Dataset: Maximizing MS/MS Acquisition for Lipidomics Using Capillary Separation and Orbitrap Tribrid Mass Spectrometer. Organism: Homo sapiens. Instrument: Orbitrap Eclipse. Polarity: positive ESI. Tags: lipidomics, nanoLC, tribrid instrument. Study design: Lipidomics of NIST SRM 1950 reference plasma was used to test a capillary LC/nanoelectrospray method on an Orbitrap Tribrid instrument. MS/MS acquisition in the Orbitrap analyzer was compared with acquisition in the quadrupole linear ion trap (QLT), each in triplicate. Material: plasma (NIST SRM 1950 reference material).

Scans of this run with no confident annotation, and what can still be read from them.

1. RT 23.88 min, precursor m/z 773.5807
86.096 -- 5 "C5H12N+"
125.000 -- 3
184.073 -- 100 "C5H15NO4P+"
185.076 -- 32
186.078 -- 23
239.095 -- 2
385.277 -- 2
386.278 -- 4
What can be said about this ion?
Tentatively the lipid PC 34:3 (C42H78NO8P, [M+NH4]+). A better scan would help confirm this. Estimated probability 0.68.

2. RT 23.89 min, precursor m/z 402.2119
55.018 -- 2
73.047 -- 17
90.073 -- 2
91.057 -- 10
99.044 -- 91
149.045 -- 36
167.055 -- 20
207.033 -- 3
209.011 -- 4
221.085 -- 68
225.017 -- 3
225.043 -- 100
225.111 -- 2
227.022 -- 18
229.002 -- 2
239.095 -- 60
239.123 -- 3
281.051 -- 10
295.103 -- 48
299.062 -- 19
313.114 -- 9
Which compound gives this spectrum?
Likely siloxane background ion. Estimated probability 0.95.

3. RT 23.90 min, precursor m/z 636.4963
86.096 -- 6 "C5H12N+"
104.107 -- 77 "C5H14NO+"
105.110 -- 13
184.073 -- 100 "C5H15NO4P+"
185.076 -- 18
525.180 -- 3
581.244 -- 5
619.493 -- 8
Identity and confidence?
Tentatively the lipid LPC 26:0 (C34H70NO7P, [M+H]+). Estimated probability 0.56.

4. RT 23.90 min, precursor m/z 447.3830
57.070 -- 8 "C4H9+"
69.070 -- 4 "C5H9+"
71.085 -- 12 "C5H11+"
73.047 -- 8
81.070 -- 4
83.085 -- 7 "C6H11+"
85.101 -- 11 "C6H13+"
91.057 -- 6
95.086 -- 4
97.101 -- 5 "C7H13+"
99.044 -- 4
111.117 -- 6 "C8H15+"
135.080 -- 21 "C9H11O+"
139.075 -- 5 "C8H11O2+"
149.023 -- 38
149.044 -- 5
151.075 -- 4
153.091 -- 5 "C9H13O2+"
163.075 -- 10 "C10H11O2+"
163.112 -- 4
165.091 -- 100 "C10H13O2+"
169.086 -- 5 "C9H13O3+"
181.086 -- 12 "C10H13O3+"
205.121 -- 4 "C13H17O2+"
359.029 -- 4
361.028 -- 12
429.375 -- 19
447.385 -- 7 "C29H51O3+ precursor"
Annotation?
C29H51O3+; most likely C29H50O3 as [M+H]+. No structure assigned. Estimated probability 0.76.
Ranked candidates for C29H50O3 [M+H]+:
  Tocopherylquinone, CC1=C(C)C(=O)C(CCC(C)(O)CCCC(C)CCCC(C)CCCC(C)C)=C(C)C1=O 11%
  Cc1c(O)c(C)c2c(c1CO)OC(C)(CCCC(C)CCCC(C)CCCC(C)C)CC2 9%
  CC1=C(C)C2(O)OC(C)(CCCC(C)CCCC(C)CCCC(C)C)CCC2=C(C)C1=O 6%
  CC1=C(C)C2=C(CCC(C)(CCCC(C)CCCC(C)CCCC(C)C)O2)C(C)(O)C1=O 4%
  Cc1c(C)c2c(c(C)c1OO)CCC(C)(CCCC(C)CCCC(C)CCCC(C)C)O2 4%
  something else 66%

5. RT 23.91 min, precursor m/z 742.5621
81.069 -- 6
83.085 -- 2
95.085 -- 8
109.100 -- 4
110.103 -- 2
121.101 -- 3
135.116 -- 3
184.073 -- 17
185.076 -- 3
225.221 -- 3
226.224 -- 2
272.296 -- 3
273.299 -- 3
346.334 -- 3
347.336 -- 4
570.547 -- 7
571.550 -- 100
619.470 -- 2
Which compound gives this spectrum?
Small ions: 95.085 C7H11+, 81.069 C6H9+. No formula scored well. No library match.

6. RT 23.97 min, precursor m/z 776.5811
86.096 -- 9 "C5H12N+"
146.982 -- 17
184.073 -- 100 "C5H15NO4P+"
185.077 -- 20
186.078 -- 8
573.488 -- 4
595.470 -- 22
719.463 -- 6
Annotation?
Ion formula probably C42H83NO9P+. Class: Glycerophospholipids. Estimated probability 0.62.

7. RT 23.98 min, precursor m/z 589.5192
67.054 -- 27 "C5H7+"
69.070 -- 12 "C5H9+"
71.085 -- 20 "C5H11+"
79.054 -- 7 "C6H7+"
81.070 -- 57 "C6H9+"
83.085 -- 24 "C6H11+"
85.101 -- 17 "C6H13+"
91.054 -- 6 "C7H7+"
93.069 -- 10 "C7H9+"
95.085 -- 66 "C7H11+"
97.101 -- 20 "C7H13+"
105.069 -- 6 "C8H9+"
107.085 -- 8 "C8H11+"
109.101 -- 38 "C8H13+"
111.116 -- 8 "C8H15+"
119.086 -- 5 "C9H11+"
121.101 -- 14 "C9H13+"
123.116 -- 27 "C9H15+"
135.116 -- 13 "C10H15+"
137.132 -- 10 "C10H17+"
151.148 -- 6 "C11H19+"
175.147 -- 8 "C13H19+"
236.847 -- 7
245.227 -- 7
253.251 -- 11 "C17H33O+"
263.237 -- 13 "C18H31O+"
537.208 -- 5
589.517 -- 100 "C38H69O4+ precursor"
What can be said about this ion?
C38H69O4+; most likely C38H70O5 as [M+H-H2O]+. No structure assigned. Class: Glycerolipids. Estimated probability 0.88.

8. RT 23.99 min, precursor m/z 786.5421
81.070 -- 3
86.096 -- 22 "C5H12N+"
93.070 -- 3
95.085 -- 4
109.101 -- 2
121.101 -- 3
146.982 -- 58 "C2H5NaO4P+"
184.073 -- 100
185.076 -- 12
186.078 -- 10
187.081 -- 2
198.974 -- 5
279.268 -- 11 "C19H35O+"
581.489 -- 4
603.475 -- 36
727.466 -- 42 "C41H69NaO7P+ (C3H9N lost)"
786.539 -- 12 "C44H78NNaO7P+ precursor"
Annotation?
Ion formula probably C44H78NNaO7P+. Estimated probability 0.74.

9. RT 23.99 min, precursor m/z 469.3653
160.088 -- 2
203.067 -- 48 "C10H12NaO3+"
229.228 -- 2
357.309 -- 3
413.402 -- 3
451.355 -- 13 "C29H48NaO2+ (H2O lost)"
469.365 -- 100 "C29H50NaO3+ precursor"
Best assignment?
Ion formula probably C29H50NaO3+. This ion alone may not settle the call. Estimated probability 0.67.

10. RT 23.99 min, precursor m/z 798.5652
86.096 -- 12 "C5H12N+"
146.981 -- 19 "C2H5NaO4P+"
184.073 -- 100
355.282 -- 2
377.268 -- 10 "C23H37O4+"
467.258 -- 5
593.517 -- 2
615.499 -- 36
615.600 -- 3
739.493 -- 16
798.573 -- 10
Identity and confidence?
Ion formula probably C42H82NNaO9P+. This ion alone may not settle the call. Estimated probability 0.72.

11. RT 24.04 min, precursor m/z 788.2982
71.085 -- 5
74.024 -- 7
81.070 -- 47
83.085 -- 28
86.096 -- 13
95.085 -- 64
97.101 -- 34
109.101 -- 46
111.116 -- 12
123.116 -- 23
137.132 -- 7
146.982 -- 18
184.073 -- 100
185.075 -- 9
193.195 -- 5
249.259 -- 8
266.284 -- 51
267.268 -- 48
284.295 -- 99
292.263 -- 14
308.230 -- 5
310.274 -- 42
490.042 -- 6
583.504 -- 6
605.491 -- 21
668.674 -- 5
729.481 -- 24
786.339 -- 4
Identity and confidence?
Small ions: 137.132 C10H17+, 123.116 C9H15+, 111.116 C8H15+, 109.101 C8H13+, 97.101 C7H13+, 95.085 C7H11+, 86.096 C5H12N+, 83.085 C6H11+, 81.070 C6H9+, 74.024 C2H4NO2+. No formula scored well. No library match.

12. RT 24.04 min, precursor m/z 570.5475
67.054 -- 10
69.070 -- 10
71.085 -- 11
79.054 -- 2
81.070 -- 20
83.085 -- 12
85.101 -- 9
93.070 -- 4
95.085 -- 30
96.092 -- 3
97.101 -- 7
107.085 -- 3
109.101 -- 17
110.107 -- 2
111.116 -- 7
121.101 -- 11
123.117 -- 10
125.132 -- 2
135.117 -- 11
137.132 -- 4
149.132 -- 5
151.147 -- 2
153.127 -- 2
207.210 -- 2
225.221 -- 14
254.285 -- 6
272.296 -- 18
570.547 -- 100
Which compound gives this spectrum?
Small ions: 153.127 C10H17O+, 151.147 C11H19+, 149.132 C11H17+, 137.132 C10H17+, 135.117 C10H15+, 125.132 C9H17+, 123.117 C9H15+, 121.101 C9H13+, 111.116 C8H15+, 109.101 C8H13+, 107.085 C8H11+, 97.101 C7H13+, 95.085 C7H11+, 93.070 C7H9+, 85.101 C6H13+, 83.085 C6H11+, 81.070 C6H9+, 79.054 C6H7+, 71.085 C5H11+, 69.070 C5H9+, 67.054 C5H7+. No formula scored well. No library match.

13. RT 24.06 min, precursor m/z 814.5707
81.070 -- 17 "C6H9+"
83.086 -- 4 "C6H11+"
83.942 -- 3
86.096 -- 47 "C5H12N+"
93.070 -- 3
95.085 -- 23 "C7H11+"
97.101 -- 5 "C7H13+"
105.024 -- 2
107.086 -- 2
109.101 -- 10 "C8H13+"
121.101 -- 3
123.117 -- 5 "C9H15+"
135.117 -- 2
137.133 -- 4 "C10H17+"
146.982 -- 66 "C2H5NaO4P+"
162.956 -- 4
184.073 -- 74
185.077 -- 5
186.076 -- 3
305.284 -- 2
323.032 -- 2
609.523 -- 25 "C41H69O3+"
631.506 -- 100
755.496 -- 81 "C43H73NaO7P+ (C3H9N lost)"
814.569 -- 20 "C46H82NNaO7P+ precursor"
Which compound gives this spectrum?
Likely the lipid PC O-38:6 (C46H82NO7P, [M+Na]+). Estimated probability 0.87.

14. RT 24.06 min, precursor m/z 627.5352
67.054 -- 26 "C5H7+"
69.070 -- 17 "C5H9+"
71.085 -- 27 "C5H11+"
79.054 -- 17 "C6H7+"
81.070 -- 50 "C6H9+"
83.085 -- 26 "C6H11+"
85.101 -- 17 "C6H13+"
91.054 -- 23 "C7H7+"
93.070 -- 28 "C7H9+"
95.085 -- 52 "C7H11+"
97.101 -- 18 "C7H13+"
99.080 -- 8 "C6H11O+"
105.070 -- 28 "C8H9+"
107.085 -- 14 "C8H11+"
109.101 -- 31 "C8H13+"
111.116 -- 8 "C8H15+"
117.070 -- 11 "C9H9+"
119.085 -- 27 "C9H11+"
121.101 -- 17 "C9H13+"
123.117 -- 17 "C9H15+"
131.085 -- 14 "C10H11+"
133.101 -- 22 "C10H13+"
137.132 -- 7 "C10H17+"
161.133 -- 8 "C12H17+"
173.133 -- 8
203.178 -- 13 "C15H23+"
239.236 -- 11 "C16H31O+"
627.535 -- 100 "C41H71O4+ precursor"
Which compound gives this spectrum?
C41H71O4+; most likely C41H72O5 as [M+H-H2O]+. No structure assigned. A better scan would help confirm this. Estimated probability 0.81.

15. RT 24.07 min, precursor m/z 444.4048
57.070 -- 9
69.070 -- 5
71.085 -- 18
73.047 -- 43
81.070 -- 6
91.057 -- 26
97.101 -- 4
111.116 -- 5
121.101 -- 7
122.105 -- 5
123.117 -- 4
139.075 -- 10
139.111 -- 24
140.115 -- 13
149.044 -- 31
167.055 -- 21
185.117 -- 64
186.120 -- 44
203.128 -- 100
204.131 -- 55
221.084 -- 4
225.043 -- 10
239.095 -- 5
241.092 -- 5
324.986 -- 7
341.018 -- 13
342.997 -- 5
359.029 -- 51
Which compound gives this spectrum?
C26H54NO4+; most likely C26H50O4 as [M+NH4]+. No structure assigned. Some main peaks are unassigned, so the spectrum may be mixed.

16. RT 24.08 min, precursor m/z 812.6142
86.096 -- 10 "C5H12N+"
146.982 -- 17
184.073 -- 100 "C5H15NO4P+"
185.077 -- 7
186.077 -- 7
629.494 -- 11
753.485 -- 11
Identity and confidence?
Likely the lipid PC 38:3 (C46H86NO8P, [M+H]+). Estimated probability 0.72.

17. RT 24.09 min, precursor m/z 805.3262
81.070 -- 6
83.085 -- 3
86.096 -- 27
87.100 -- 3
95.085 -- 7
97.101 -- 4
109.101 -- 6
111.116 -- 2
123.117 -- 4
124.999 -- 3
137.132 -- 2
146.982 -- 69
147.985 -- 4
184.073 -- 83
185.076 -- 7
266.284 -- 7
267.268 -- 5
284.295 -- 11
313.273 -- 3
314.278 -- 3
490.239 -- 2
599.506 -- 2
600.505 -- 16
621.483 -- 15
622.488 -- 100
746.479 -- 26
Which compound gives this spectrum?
Small ions: 109.101 C8H13+, 95.085 C7H11+, 86.096 C5H12N+, 81.070 C6H9+. No formula scored well. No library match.

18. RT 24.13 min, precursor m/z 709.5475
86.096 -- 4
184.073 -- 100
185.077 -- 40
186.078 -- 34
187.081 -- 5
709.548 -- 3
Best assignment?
Tentative formulas, best first: C37H78N2O8P+ 0.13. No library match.

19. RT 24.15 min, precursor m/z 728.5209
86.096 -- 24 "C5H12N+"
87.100 -- 3
95.085 -- 3
146.982 -- 100 "C2H5NaO4P+"
147.985 -- 6
184.073 -- 42
523.472 -- 6 "C33H63O4+"
524.475 -- 32
545.453 -- 9
546.456 -- 51
669.443 -- 2
670.448 -- 25
Best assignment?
C38H76NNaO8P+; most likely C38H76NO8P as [M+Na]+. No structure assigned. Class: Glycerophospholipids. Estimated probability 0.84.
